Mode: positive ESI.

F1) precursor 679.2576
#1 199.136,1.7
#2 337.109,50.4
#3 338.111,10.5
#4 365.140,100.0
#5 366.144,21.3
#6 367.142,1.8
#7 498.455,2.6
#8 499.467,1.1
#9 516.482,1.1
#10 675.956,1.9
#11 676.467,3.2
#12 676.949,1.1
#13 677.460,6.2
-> Candidate ion formulas, none certain: C40H39O10+ (score 0.15, explains 69%). It comes off at 8.8 min.

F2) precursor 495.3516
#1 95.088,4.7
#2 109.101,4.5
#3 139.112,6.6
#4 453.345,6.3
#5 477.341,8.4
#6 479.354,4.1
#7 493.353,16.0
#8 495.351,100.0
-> Ion formula probably C30H48NaO4+. A better scan would help confirm this. It comes off at 8.8 min.

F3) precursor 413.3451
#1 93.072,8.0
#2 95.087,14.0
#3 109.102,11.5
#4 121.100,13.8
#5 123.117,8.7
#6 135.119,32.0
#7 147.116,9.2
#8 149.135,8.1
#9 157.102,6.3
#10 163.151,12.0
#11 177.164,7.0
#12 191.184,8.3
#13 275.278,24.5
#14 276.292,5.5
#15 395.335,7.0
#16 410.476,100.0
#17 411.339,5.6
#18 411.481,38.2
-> Ion formula probably C28H45O2+. The call may need more than this one scan. Much of the strong signal is not assigned to this ion. It comes off at 8.8 min.

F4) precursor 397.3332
#1 109.104,2.9 "C8H13+"
#2 145.103,3.6 "C11H13+"
#3 146.110,2.8
#4 147.116,2.7 "C11H15+"
#5 157.104,2.8
#6 199.149,2.9 "C15H19+"
#7 395.370,3.1
#8 397.334,100.0 "precursor"
-> Ion formula probably C24H45O4+. A better scan would help confirm this. It comes off at 8.9 min.

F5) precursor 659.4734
#1 115.075,11.1 "C6H11O2+"
#2 117.092,24.0 "C6H13O2+"
#3 175.136,19.1
#4 184.078,6.8
#5 233.177,10.1 "C12H25O4+"
#6 305.162,15.9
#7 313.204,9.2 "C17H29O5+"
#8 331.210,10.3
#9 371.245,8.0 "C18H36NaO6+"
#10 389.254,19.3
#11 421.351,7.0 "C23H49O6+"
#12 447.298,19.1
#13 505.342,23.2
#14 563.381,13.3
#15 564.393,7.6
#16 621.415,9.0
#17 622.431,6.7
#18 657.491,100.0
-> Ion formula probably C34H68NaO10+. This ion alone may not settle the call. It comes off at 8.9 min.

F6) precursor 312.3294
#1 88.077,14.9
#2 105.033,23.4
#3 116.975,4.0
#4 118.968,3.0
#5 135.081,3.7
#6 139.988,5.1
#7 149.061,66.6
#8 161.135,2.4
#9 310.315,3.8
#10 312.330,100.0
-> Composition C20H42NO+; not identified further. A better scan would help confirm this. It comes off at 8.9 min.

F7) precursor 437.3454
#1 95.086,4.1 "C7H11+"
#2 109.103,3.3 "C8H13+"
#3 121.102,3.4 "C9H13+"
#4 123.118,3.6 "C9H15+"
#5 133.102,3.0 "C10H13+"
#6 135.118,6.3 "C10H15+"
#7 137.134,3.3 "C10H17+"
#8 149.097,7.1 "C10H13O+"
#9 149.134,3.1 "C11H17+"
#10 177.166,4.0 "C13H21+"
#11 189.164,5.1 "C14H21+"
#12 191.182,3.8 "C14H23+"
#13 233.191,5.6 "C16H25O+"
#14 235.171,5.6 "C15H23O2+"
#15 287.239,13.8 "C20H31O+"
#16 419.338,3.5 "C30H43O+ loss of H2O"
#17 423.367,4.4
#18 437.346,100.0 "precursor"
-> Ion C30H45O2+, likely [M+H]+ of C30H44O2; structure open. A better scan would help confirm this. It comes off at 8.9 min.
Possible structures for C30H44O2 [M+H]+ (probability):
CC1CCC2(C)CCC3(C)C(=CC(=O)C4C5(C)C=CC(=O)C(C)(C)C5CCC43C)C2C1C (in silico): 10%
CC1(C)CCC2(C)CCC3(C)C(=CC(=O)C4C5(C)C=CC(=O)C(C)(C)C5CCC43C)C2C1 (in silico): 9%
none of these: 81%

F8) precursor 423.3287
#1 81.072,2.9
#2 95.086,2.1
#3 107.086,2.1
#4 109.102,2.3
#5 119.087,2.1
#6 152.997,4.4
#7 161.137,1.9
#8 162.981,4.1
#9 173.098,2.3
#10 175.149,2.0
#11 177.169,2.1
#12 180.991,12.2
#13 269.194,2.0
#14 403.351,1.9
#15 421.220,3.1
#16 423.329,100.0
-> Composition C27H44NaO2+; not identified further. This ion alone may not settle the call. It comes off at 9.0 min.

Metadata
Organism or sample type: Homo sapiens
Acquired on: maXis
Preparation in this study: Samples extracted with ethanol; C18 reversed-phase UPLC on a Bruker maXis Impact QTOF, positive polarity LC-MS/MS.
Method: C18 RP-UPLC maXis Impact positive mode
Clinical group: healthy late preterm infant
Material: oral cavity swab
MassIVE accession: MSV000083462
